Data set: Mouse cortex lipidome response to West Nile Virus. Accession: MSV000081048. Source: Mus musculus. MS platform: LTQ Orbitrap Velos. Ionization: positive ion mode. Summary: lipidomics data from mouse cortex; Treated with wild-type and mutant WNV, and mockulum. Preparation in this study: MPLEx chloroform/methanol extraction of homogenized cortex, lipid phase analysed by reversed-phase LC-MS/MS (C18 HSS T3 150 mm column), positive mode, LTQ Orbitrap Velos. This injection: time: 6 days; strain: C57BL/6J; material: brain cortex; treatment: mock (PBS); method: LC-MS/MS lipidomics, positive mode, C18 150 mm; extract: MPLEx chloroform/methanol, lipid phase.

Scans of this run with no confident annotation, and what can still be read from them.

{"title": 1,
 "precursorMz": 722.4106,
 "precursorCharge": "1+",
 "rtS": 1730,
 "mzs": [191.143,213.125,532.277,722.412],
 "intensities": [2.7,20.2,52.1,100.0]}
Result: Tentatively Antioxidant TH-1790, Cc1cc(C(C)(C)C)c(O)c(C)c1Cn1c(=O)n(Cc2c(C)cc(C(C)(C)C)c(O)c2C)c(=O)n(Cc2c(C)cc(C(C)(C)C)c(O)c2C)c1=O (C42H57N3O6, [M+Na]+). Class: Benzene and substituted derivatives. (p = 0.57).
Assigned peaks: m/z 722.412 C42H57N3NaO6+ precursor; m/z 532.277 C29H39N3NaO5+; m/z 213.125 C13H18NaO+; m/z 191.143 C13H19O+
Ranked candidates for C42H57N3O6 [M+Na]+: Antioxidant TH-1790, Cc1cc(C(C)(C)C)c(O)c(C)c1Cn1c(=O)n(Cc2c(C)cc(C(C)(C)C)c(O)c2C)c(=O)n(Cc2c(C)cc(C(C)(C)C)c(O)c2C)c1=O, p=0.57; CCc1cc(Cn2c(=O)n(Cc3cc(CC)c(O)c(C(C)(C)C)c3)c(=O)n(Cc3cc(CC)c(O)c(C(C)(C)C)c3)c2=O)cc(C(C)(C)C)c1O, p=0.04; CC(C)c1cc(Cn2c(=O)n(Cc3cc(C(C)C)c(O)c(C(C)C)c3)c(=O)n(Cc3cc(C(C)C)c(O)c(C(C)C)c3)c2=O)cc(C(C)C)c1O, p=0.04; not listed, p=0.35

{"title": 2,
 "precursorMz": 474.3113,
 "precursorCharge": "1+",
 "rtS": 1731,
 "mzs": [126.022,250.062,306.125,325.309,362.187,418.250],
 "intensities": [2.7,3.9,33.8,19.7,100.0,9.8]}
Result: Tentative composition C28H45NO3P+. Class: Benzene and substituted derivatives. This scan alone may not settle the call. (p = 0.71).
Assigned peaks: m/z 418.250 C24H37NO3P+ (loss of C4H8); m/z 362.187 C20H29NO3P+; m/z 306.125 C16H21NO3P+
Ranked candidates for C28H44NO3P [M+H]+: CC(C)(C)c1ccc(OP(N)(=O)Oc2ccc(C(C)(C)C)cc2C(C)(C)C)c(C(C)(C)C)c1 (in silico), p=0.11; not listed, p=0.89

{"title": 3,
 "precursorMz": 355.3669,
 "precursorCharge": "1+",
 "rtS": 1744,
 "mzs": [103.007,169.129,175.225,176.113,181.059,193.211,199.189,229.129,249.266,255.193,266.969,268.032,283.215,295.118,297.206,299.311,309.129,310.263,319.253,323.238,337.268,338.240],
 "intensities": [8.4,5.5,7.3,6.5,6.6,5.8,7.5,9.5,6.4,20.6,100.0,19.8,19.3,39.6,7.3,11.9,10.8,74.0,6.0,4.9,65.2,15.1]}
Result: Ion formula C22H47N2O+; adduct and structure open. This scan alone may not settle the call. Some main peaks are unassigned, so the spectrum may be mixed.

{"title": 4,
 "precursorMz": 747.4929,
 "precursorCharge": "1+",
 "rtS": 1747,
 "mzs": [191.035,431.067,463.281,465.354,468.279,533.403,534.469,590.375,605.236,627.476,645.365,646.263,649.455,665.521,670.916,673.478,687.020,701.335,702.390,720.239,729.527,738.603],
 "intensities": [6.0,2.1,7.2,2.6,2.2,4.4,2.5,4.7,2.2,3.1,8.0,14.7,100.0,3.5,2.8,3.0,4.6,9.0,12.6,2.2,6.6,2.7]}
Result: A weak lead: PA 38:4, C41H73O8P, [M+Na]+. This scan alone may not settle the call. (p = 0.53).
Assigned peaks: m/z 649.455 C36H67NaO6P+ (loss of C5H6O2)

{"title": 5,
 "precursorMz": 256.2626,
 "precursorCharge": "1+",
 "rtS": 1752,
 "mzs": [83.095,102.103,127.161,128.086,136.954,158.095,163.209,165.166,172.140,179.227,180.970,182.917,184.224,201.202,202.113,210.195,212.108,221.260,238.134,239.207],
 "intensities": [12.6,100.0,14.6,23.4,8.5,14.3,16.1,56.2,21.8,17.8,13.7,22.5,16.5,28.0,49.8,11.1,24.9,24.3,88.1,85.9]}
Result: Tentative composition C16H34NO+.

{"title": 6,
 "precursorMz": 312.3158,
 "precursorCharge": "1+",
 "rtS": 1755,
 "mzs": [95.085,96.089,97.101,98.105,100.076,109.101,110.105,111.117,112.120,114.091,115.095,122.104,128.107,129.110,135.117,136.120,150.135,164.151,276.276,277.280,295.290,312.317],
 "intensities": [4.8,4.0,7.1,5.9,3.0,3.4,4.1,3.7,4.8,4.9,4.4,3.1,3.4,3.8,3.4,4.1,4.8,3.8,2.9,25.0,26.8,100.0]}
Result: Precursor loses NH3 to 295.290, H2O + NH3 to 277.280. Small ions: 111.117 C8H15+, 109.101 C8H13+, 100.076 C5H10NO+, 97.101 C7H13+, 95.085 C7H11+.

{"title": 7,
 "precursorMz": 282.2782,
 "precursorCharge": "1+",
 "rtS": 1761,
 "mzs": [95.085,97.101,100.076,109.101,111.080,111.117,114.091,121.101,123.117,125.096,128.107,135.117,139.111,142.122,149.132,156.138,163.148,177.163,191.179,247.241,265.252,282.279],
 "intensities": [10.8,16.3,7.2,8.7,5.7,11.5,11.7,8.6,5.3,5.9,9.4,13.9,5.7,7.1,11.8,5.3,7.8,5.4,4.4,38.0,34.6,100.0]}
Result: A weak lead: FA 18:1 amide, C18H35NO, [M+H]+. (p = 0.53).
Assigned peaks: m/z 282.279 C18H36NO+ precursor; m/z 265.252 C18H33O+ (loss of NH3); m/z 247.241 C18H31+ (loss of H2O + NH3); m/z 156.138 C9H18NO+; m/z 149.132 C11H17+; m/z 142.122 C8H16NO+; m/z 139.111 C9H15O+; m/z 135.117 C10H15+; m/z 128.107 C7H14NO+; m/z 125.096 C8H13O+; m/z 123.117 C9H15+; m/z 121.101 C9H13+; m/z 114.091 C6H12NO+; m/z 111.117 C8H15+; m/z 111.080 C7H11O+; m/z 109.101 C8H13+; m/z 100.076 C5H10NO+; m/z 97.101 C7H13+; m/z 95.085 C7H11+

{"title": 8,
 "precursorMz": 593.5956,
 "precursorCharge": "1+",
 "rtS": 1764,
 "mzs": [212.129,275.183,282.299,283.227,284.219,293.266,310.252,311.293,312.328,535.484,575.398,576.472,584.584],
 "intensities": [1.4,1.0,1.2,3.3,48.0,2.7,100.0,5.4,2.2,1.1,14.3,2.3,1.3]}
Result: Tentative composition C38H77N2O2+.

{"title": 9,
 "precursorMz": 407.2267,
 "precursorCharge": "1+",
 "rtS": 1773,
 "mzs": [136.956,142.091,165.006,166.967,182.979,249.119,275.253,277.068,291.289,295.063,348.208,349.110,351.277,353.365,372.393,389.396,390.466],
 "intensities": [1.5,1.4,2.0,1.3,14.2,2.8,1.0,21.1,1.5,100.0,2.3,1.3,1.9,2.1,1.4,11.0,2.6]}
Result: Ion formula C20H39O4S2+; adduct and structure open. This scan alone may not settle the call. Some main peaks are unassigned, so the spectrum may be mixed.

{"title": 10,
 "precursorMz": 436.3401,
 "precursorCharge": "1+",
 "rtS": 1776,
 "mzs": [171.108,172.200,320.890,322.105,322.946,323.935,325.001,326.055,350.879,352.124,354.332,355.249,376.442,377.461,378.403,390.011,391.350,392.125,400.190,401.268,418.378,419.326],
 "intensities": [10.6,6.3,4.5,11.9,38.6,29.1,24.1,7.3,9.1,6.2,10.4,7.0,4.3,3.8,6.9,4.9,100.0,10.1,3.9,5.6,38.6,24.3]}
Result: Tentative composition C26H46NO4+. Some main peaks are unassigned, so the spectrum may be mixed.

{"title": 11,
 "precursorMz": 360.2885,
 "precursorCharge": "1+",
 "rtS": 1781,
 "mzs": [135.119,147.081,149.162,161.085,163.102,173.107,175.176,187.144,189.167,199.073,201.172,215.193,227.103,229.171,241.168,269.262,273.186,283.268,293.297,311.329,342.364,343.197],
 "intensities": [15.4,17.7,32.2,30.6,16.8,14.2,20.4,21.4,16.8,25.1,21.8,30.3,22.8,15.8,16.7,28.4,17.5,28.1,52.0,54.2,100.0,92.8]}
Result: Tentative composition C23H38NO2+. This scan alone may not settle the call. Some main peaks are unassigned, so the spectrum may be mixed.

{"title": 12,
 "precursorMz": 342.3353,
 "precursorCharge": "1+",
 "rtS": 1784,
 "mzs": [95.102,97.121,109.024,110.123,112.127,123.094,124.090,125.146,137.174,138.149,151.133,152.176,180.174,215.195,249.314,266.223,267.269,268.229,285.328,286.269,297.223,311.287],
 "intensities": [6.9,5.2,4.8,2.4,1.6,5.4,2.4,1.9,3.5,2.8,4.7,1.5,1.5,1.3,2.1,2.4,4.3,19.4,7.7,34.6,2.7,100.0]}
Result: Tentative composition C21H44NO2+. Some main peaks are unassigned, so the spectrum may be mixed.

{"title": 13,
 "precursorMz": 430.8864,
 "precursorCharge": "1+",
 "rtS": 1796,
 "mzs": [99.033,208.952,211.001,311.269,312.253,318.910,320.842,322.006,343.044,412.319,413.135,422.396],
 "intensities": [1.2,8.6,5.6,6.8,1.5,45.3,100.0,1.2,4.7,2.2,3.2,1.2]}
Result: Likely inorganic or metal-containing ion. This scan alone may not settle the call. (p = 0.78)

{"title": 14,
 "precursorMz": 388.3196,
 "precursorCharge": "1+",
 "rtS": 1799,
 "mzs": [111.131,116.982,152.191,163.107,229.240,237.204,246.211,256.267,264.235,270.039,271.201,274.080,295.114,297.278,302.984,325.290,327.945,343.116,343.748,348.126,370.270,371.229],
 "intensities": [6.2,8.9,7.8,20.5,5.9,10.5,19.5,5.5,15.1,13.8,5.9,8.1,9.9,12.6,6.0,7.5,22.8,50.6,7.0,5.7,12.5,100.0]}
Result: Tentative composition C25H42NO2+. This scan alone may not settle the call. Some main peaks are unassigned, so the spectrum may be mixed.

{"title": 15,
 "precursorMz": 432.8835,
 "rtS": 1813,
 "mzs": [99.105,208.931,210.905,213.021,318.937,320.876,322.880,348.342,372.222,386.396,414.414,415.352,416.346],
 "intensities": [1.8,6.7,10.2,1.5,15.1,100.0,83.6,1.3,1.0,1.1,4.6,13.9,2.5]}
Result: Likely inorganic or metal-containing ion. This scan alone may not settle the call. (p = 0.78)

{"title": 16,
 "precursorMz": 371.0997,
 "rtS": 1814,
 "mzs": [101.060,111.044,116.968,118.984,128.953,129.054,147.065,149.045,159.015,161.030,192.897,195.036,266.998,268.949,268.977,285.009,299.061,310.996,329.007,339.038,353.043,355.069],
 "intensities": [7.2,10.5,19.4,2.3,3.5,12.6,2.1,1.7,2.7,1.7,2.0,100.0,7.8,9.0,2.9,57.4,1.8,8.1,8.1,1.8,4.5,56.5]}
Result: Likely siloxane background ion. (p = 0.95)

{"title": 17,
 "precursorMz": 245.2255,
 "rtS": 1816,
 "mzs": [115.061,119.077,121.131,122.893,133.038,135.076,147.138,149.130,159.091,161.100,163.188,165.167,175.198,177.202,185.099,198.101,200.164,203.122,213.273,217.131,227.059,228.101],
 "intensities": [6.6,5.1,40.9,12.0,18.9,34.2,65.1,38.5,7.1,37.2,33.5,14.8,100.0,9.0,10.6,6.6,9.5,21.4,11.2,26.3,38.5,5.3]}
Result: Tentative composition C18H29+. May be an in-source fragment. Some main peaks are unassigned, so the spectrum may be mixed.

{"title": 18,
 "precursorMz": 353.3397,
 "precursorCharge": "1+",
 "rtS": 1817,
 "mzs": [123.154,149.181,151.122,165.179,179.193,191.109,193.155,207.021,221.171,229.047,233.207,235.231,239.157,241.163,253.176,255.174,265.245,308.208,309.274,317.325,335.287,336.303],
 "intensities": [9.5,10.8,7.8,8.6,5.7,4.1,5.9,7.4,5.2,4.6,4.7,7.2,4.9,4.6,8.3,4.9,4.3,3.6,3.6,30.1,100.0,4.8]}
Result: Ion formula C23H45O2+; adduct and structure open. This scan alone may not settle the call. Some main peaks are unassigned, so the spectrum may be mixed.

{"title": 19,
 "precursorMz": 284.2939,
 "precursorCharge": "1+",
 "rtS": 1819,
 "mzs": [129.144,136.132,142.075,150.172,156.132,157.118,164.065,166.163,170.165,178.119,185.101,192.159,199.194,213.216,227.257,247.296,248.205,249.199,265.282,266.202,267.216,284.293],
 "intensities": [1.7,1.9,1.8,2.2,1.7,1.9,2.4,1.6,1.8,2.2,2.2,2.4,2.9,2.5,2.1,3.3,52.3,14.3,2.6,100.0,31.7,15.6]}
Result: Tentative composition C18H38NO+. This scan alone may not settle the call. Some main peaks are unassigned, so the spectrum may be mixed.

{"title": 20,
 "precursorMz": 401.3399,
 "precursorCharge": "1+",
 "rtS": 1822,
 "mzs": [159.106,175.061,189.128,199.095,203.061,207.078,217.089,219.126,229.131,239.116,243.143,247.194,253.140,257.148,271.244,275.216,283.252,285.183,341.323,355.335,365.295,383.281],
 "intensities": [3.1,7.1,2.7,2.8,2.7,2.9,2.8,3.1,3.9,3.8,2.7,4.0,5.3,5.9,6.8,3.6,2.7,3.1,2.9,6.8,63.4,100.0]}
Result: Ion formula C27H45O2+; adduct and structure open. This scan alone may not settle the call. Some main peaks are unassigned, so the spectrum may be mixed.

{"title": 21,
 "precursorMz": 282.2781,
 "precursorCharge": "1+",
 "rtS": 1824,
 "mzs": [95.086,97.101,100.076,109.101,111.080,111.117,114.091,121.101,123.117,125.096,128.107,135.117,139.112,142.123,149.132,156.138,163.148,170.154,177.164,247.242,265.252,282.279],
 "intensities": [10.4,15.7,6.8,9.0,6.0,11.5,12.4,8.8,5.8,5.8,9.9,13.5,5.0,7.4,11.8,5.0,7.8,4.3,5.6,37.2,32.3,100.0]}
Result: A weak lead: FA 18:1 amide, C18H35NO, [M+H]+. (p = 0.53).
Assigned peaks: m/z 282.279 C18H36NO+ precursor; m/z 265.252 C18H33O+ (loss of NH3); m/z 247.242 C18H31+ (loss of H2O + NH3); m/z 170.154 C10H20NO+; m/z 156.138 C9H18NO+; m/z 149.132 C11H17+; m/z 142.123 C8H16NO+; m/z 139.112 C9H15O+; m/z 135.117 C10H15+; m/z 128.107 C7H14NO+; m/z 125.096 C8H13O+; m/z 123.117 C9H15+; m/z 121.101 C9H13+; m/z 114.091 C6H12NO+; m/z 111.117 C8H15+; m/z 111.080 C7H11O+; m/z 109.101 C8H13+; m/z 100.076 C5H10NO+; m/z 97.101 C7H13+; m/z 95.086 C7H11+

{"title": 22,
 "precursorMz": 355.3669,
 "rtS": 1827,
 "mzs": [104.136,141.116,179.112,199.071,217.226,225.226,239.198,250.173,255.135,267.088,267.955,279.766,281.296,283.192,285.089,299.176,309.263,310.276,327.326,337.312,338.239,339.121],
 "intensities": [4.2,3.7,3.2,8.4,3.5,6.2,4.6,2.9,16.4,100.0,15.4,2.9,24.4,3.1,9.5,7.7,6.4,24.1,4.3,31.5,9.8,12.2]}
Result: Likely siloxane background ion. This scan alone may not settle the call. (p = 0.93)
